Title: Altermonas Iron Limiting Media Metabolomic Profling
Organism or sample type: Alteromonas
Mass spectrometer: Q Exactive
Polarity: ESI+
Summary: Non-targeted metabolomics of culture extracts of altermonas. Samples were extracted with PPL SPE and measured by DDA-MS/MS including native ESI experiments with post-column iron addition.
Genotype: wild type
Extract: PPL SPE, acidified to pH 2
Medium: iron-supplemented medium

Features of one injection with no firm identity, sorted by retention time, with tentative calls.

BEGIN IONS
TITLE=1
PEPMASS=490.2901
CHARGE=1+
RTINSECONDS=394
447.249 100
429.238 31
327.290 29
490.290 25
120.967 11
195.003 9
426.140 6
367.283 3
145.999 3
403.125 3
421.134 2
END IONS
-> A weak lead: LPE 17:0, C22H46NO7P, [M+Na]+.
Assigned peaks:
  490.290: C22H46NNaO7P+ precursor
  447.249: C20H41NaO7P+ (loss of C2H5N)
  429.238: C20H39NaO6P+ (loss of C2H7NO)
  327.290: C20H39O3+
  195.003: C3H9NaO6P+

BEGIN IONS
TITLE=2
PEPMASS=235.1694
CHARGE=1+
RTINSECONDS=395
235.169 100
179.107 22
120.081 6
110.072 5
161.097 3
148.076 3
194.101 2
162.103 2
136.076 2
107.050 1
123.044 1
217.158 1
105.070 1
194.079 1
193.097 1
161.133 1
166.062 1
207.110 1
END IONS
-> Neutral losses: C4H8 to 179.107. Formula candidates: C15H23O2+, score 0.76. Assuming C15H23O2+: fragments: 179.107 C11H15O2+, 161.133 C12H17+, 161.097 C11H13O+, 123.044 C7H7O2+, 107.050 C7H7O+, 105.070 C8H9+. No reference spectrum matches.

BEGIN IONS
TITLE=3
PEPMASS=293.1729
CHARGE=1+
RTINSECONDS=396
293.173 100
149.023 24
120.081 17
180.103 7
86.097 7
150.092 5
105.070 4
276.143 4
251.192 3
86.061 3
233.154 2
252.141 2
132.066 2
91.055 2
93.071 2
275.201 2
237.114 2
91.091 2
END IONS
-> By mass alone: 132.066 C5H10NO3+, 120.081 C8H10N+, 91.055 C7H7+, 86.097 C5H12N+. Formula: undetermined. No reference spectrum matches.

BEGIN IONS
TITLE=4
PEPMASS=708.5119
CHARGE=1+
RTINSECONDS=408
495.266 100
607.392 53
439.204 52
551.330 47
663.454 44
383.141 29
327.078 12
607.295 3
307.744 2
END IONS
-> Neutral losses: C2H7N to 663.454. Formula candidates: C44H71NO4P+, score 0.15. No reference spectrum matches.

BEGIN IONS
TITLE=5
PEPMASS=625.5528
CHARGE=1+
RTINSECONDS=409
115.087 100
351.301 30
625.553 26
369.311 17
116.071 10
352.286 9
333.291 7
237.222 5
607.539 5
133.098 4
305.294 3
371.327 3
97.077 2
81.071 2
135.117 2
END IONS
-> [M+H]+ of C37H72N2O5; a weak lead is CCCCCCCCCCCCCCCC(=O)OC(CCCCCCCCCCCCC)CC(=O)NC(CCCN)C(=O)O or something close to it. Class: Carboxylic acids and derivatives.
Ranked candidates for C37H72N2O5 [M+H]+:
  CCCCCCCCCCCCCCCC(=O)OC(CCCCCCCCCCCCC)CC(=O)NC(CCCN)C(=O)O, p=0.42
  CCCCCCCCCCCCCCCC(=O)OC(CCCCCCCC)CCCCCCC(=O)NC(CCCN)C(=O)O, p=0.04
  not listed, p=0.54
Assigned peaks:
  625.553: C37H73N2O5+ precursor
  369.311: C21H41N2O3+
  352.286: C21H38NO3+
  351.301: C21H39N2O2+
  333.291: C21H37N2O+
  237.222: C16H29O+
  116.071: C5H10NO2+
  115.087: C5H11N2O+

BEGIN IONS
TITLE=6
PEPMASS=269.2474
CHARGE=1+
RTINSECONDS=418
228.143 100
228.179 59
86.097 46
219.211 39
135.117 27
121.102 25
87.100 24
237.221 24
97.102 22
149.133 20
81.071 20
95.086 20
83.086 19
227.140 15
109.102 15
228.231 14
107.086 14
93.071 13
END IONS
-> Neutral losses: CH4O to 237.221. By mass alone: 109.102 C8H13+, 97.102 C7H13+, 95.086 C7H11+, 83.086 C6H11+, 81.071 C6H9+. Formula: undetermined. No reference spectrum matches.

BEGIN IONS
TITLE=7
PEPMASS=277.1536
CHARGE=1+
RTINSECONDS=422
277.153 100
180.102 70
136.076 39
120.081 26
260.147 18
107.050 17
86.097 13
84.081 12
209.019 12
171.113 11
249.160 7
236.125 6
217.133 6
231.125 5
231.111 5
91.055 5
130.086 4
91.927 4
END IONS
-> Neutral losses: CO to 249.160. By mass alone: 171.113 C8H15N2O2+, 136.076 C8H10NO+, 130.086 C6H12NO2+, 120.081 C8H10N+, 107.050 C7H7O+, 91.055 C7H7+, 86.097 C5H12N+, 84.081 C5H10N+. Formula candidates: C15H21N2O3+, score 0.37. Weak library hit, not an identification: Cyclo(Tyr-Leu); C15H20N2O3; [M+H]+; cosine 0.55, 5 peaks.

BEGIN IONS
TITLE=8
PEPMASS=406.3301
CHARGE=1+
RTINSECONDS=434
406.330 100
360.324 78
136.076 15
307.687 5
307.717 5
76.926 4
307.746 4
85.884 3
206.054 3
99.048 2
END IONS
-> Ion formula probably C23H45NNaO3+.
Assigned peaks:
  406.330: C23H45NNaO3+ precursor
  360.324: C22H43NNaO+ (loss of CH2O2)
  136.076: C8H10NO+

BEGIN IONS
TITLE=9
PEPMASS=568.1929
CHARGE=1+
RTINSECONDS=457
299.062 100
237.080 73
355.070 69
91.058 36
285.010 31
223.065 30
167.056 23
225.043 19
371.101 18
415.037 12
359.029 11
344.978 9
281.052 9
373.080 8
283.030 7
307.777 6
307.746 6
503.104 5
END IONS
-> Likely siloxane background ion.

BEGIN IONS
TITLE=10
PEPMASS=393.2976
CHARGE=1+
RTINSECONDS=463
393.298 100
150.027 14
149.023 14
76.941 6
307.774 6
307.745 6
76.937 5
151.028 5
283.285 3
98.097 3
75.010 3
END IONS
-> The ion is C22H42NaO4+. Another ion of the same compound would help confirm this.

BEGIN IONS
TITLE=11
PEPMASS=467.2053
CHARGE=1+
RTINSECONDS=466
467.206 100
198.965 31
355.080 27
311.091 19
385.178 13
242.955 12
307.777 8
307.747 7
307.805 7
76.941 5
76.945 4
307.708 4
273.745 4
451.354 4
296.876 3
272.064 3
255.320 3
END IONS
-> Formula candidates: C20H36O10P+, score 0.24. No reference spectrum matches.

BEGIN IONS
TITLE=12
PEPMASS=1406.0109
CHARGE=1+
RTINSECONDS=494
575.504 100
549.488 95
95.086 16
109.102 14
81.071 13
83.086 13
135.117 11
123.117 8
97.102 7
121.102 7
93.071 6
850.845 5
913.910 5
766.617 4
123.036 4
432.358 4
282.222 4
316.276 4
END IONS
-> By mass alone: 135.117 C10H15+, 123.117 C9H15+, 121.102 C9H13+, 109.102 C8H13+, 97.102 C7H13+, 95.086 C7H11+, 93.071 C7H9+, 83.086 C6H11+, 81.071 C6H9+. Formula: undetermined. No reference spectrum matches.

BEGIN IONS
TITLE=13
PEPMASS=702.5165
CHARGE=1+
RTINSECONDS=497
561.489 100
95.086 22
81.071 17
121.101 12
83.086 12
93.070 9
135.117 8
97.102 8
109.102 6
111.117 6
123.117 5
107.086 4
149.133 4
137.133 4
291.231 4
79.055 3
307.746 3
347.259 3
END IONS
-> Formula candidates: C38H72NO10+, score 0.77. Assuming C38H72NO10+: assigned ions: 561.489 C36H65O4+, 135.117 C10H15+, 123.117 C9H15+, 121.101 C9H13+, 111.117 C8H15+, 109.102 C8H13+, 97.102 C7H13+, 95.086 C7H11+, 93.070 C7H9+, 83.086 C6H11+, 81.071 C6H9+. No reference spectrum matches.

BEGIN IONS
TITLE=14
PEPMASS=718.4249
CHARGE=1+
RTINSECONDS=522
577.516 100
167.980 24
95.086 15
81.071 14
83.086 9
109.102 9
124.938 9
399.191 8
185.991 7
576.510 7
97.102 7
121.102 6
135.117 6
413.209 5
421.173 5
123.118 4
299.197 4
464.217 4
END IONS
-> By mass alone: 135.117 C10H15+, 121.102 C9H13+, 109.102 C8H13+, 97.102 C7H13+, 95.086 C7H11+, 83.086 C6H11+, 81.071 C6H9+. Formula: undetermined. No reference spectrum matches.

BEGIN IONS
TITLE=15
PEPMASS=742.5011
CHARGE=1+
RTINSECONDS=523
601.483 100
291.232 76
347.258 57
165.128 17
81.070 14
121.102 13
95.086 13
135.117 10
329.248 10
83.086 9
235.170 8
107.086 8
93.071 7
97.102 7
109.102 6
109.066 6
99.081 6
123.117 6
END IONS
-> Neutral losses: C2H8NO4P to 601.483. Formula candidates: C40H73NO9P+, score 0.52. The first would be C40H72NO9P as [M+H]+. Assuming C40H73NO9P+: main product ions: 601.483 C38H65O5+, 347.258 C22H35O3+, 329.248 C22H33O2+, 291.232 C19H31O2+, 235.170 C15H23O2+, 165.128 C11H17O+, 135.117 C10H15+, 123.117 C9H15+, 121.102 C9H13+, 109.102 C8H13+, 109.066 C7H9O+, 107.086 C8H11+, 99.081 C6H11O+, 97.102 C7H13+, 95.086 C7H11+, 93.071 C7H9+, 83.086 C6H11+, 81.070 C6H9+. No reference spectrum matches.

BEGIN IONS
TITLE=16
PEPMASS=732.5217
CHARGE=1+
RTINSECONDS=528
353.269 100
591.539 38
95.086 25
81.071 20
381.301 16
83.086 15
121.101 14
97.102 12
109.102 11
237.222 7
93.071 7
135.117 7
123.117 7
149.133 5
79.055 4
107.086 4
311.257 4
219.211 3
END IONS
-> By mass alone: 149.133 C11H17+, 135.117 C10H15+, 123.117 C9H15+, 121.101 C9H13+, 109.102 C8H13+, 97.102 C7H13+, 95.086 C7H11+, 93.071 C7H9+, 83.086 C6H11+, 81.071 C6H9+. Formula candidates: C46H70NO6+, score 0.30. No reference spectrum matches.

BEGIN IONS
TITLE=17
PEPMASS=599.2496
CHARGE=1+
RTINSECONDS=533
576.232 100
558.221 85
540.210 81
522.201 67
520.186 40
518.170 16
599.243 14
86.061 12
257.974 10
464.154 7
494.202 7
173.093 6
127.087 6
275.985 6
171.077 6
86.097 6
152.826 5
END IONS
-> By mass alone: 173.093 C7H13N2O3+, 86.097 C5H12N+, 86.061 C4H8NO+. Formula: undetermined. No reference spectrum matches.

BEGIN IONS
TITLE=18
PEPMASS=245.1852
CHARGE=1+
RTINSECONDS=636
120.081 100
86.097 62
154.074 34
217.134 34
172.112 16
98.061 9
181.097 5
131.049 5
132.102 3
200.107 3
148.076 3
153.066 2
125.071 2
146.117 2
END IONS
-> C12H25N2O3+; most likely C12H24N2O3 as [M+H]+. No structure assigned. Class: Carboxylic acids and derivatives. A better scan would help confirm this.
Ranked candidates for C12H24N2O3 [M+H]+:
  Leucylleucine, CC(C)CC(N)C(=O)NC(CC(C)C)C(=O)O, p=0.30
  H-Leu-Ile-OH, CCC(C)C(NC(=O)C(N)CC(C)C)C(=O)O, p=0.04
  Isoleucylisoleucine, CCC(C)C(N)C(=O)NC(C(=O)O)C(C)CC, p=0.03
  H-Ile-Leu-OH, CCC(C)C(N)C(=O)NC(CC(C)C)C(=O)O, p=0.03
  not listed, p=0.60
Assigned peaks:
  131.049: C9H7O+
  120.081: C8H10N+
  98.061: C5H8NO+
  86.097: C5H12N+
